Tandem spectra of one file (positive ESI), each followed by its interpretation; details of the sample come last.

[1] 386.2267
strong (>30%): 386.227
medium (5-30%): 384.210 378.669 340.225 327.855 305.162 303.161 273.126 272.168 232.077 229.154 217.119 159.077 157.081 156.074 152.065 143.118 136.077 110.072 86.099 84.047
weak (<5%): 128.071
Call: Tentative composition C18H32N3O6+. This scan alone may not settle the call. RT 135 s.

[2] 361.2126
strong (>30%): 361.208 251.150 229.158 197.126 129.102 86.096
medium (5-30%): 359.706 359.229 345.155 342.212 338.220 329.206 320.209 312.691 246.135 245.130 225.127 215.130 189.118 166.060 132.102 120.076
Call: By mass alone: 132.102 C6H14NO2+, 129.102 C6H13N2O+, 86.096 C5H12N+. Often a marker: 86.096 (leucine or isoleucine immonium); isomers are possible. RT 183 s.

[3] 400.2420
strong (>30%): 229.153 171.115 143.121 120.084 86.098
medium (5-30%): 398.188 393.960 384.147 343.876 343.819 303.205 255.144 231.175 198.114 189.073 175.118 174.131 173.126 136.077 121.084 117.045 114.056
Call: By mass alone: 117.045 C7H5N2+. RT 190 s.

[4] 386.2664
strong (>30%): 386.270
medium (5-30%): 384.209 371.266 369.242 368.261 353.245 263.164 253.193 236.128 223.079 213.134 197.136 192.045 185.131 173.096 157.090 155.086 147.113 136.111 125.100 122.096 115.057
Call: Tentative composition C24H36NO3+. This scan alone may not settle the call. RT 253 s.

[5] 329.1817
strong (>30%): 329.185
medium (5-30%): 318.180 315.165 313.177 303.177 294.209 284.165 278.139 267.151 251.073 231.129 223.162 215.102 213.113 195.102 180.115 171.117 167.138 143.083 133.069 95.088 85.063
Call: Tentative composition C17H26N2NaO3+. Another ion of the same compound would help confirm this. RT 270 s.

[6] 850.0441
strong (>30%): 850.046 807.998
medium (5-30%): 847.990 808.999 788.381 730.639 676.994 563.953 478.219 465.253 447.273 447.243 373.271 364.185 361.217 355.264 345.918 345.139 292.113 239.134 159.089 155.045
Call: Mass differences fit C3H6 to 807.998. By mass alone: 155.045 C6H7N2O3+. RT 298 s.

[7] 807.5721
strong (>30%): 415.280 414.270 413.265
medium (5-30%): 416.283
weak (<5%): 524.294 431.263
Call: Ion formula C48H80NaO8+; adduct and structure open. This scan alone may not settle the call. (p = 0.94). RT 380 s.
Peaks:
413.265 C24H38NaO4+
415.280 C24H40NaO4+

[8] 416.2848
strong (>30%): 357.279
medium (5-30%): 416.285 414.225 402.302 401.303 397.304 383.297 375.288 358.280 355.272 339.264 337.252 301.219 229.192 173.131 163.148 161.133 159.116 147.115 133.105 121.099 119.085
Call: Tentative composition C24H40NaO4+. What was isolated is the M+1 isotope of that ion. (p = 0.79). RT 420 s.

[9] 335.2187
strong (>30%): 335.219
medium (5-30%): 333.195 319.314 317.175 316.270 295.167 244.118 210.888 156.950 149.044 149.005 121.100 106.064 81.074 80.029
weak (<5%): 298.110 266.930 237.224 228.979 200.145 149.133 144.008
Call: Ion formula C18H32NaO4+; adduct and structure open. Another ion of the same compound would help confirm this. RT 452 s.

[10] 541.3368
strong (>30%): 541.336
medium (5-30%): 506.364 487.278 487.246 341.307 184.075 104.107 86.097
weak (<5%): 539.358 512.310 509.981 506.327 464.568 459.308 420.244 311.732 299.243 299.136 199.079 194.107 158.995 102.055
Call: By mass alone: 104.107 C5H14NO+, 102.055 C4H8NO2+, 86.097 C5H12N+. Often a marker: 104.107 (choline); isomers are possible. RT 510 s.

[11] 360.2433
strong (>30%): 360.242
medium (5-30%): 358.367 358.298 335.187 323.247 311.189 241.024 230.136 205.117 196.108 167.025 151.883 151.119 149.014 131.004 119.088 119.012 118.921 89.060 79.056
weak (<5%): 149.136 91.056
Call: By mass alone: 89.060 C4H9O2+. Often a marker: 89.060 (polyethylene glycol unit); isomers are possible. RT 525 s.

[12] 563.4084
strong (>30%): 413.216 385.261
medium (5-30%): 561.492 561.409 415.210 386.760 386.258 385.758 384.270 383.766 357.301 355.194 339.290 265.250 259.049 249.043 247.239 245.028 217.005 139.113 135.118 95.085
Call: By mass alone: 95.085 C7H11+. RT 603 s.

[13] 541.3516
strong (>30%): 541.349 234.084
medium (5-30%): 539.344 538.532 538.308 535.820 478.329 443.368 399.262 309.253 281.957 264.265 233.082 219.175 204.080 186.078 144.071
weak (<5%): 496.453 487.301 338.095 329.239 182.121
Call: Tentative composition C31H50NaO6+. Another ion of the same compound would help confirm this. RT 695 s.

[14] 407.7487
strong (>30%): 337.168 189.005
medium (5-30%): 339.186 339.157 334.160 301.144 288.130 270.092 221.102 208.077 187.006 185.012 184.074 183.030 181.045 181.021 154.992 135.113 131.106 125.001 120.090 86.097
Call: By mass alone: 135.113 C5H15N2O2+, 86.097 C5H12N+. RT 701 s.

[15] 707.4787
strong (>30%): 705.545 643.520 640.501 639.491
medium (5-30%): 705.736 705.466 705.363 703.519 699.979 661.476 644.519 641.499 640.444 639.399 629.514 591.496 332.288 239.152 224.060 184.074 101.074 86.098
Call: No confident match or formula. RT 857 s.

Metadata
Species: Mus musculus
Acquired on: maXis
Genotype: Iga knockout
Strain: C57Bl/6
Extract: ethanol-water (9:1)
Health: Colon, NASH, obese, no IgA
Treatment: high-fat diet
Antibiotics: none
Material: feces
Time: 11 months
Method: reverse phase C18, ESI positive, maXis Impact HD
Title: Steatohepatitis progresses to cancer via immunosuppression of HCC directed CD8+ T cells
